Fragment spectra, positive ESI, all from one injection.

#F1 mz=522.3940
(142.025, 0.041)
(155.016, 0.049)
(184.072, 0.060)
(350.380, 0.481) C24H48N+
(351.382, 0.175)
(368.385, 0.127)
(448.363, 0.048)
(504.385, 0.040) C27H55NO5P+ (loss of H2O)
(520.343, 0.054)
(522.394, 1.000) C27H57NO6P+ precursor
-> Tentative composition C27H57NO6P+. It comes off at 10.9 min.

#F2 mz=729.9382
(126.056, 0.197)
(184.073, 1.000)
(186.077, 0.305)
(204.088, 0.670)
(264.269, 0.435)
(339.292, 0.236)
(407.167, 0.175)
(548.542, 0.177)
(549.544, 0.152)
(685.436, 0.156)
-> Small ions: 126.056 C6H8NO2+. Formula: undetermined. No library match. It comes off at 11.9 min.

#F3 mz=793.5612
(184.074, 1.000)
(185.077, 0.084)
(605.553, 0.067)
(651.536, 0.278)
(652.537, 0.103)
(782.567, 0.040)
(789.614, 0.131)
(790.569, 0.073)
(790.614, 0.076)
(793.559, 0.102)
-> Tentative composition C45H79NO8P+. What was isolated is the M+1 isotope of that ion. It comes off at 12.4 min.

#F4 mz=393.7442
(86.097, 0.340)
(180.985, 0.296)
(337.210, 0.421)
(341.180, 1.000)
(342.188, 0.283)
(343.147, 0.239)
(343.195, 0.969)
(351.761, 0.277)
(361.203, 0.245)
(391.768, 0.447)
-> Small ions: 86.097 C5H12N+. Formula: undetermined. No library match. It comes off at 13.3 min.

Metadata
Organism: Mus musculus
Acquired on: maXis
Study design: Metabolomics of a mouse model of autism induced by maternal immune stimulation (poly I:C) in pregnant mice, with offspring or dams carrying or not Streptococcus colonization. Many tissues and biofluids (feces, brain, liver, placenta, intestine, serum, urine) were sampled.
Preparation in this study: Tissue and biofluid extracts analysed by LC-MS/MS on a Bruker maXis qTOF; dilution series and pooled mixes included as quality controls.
Treatment: poly I:C, no Streptococcus
Material: colon
Study: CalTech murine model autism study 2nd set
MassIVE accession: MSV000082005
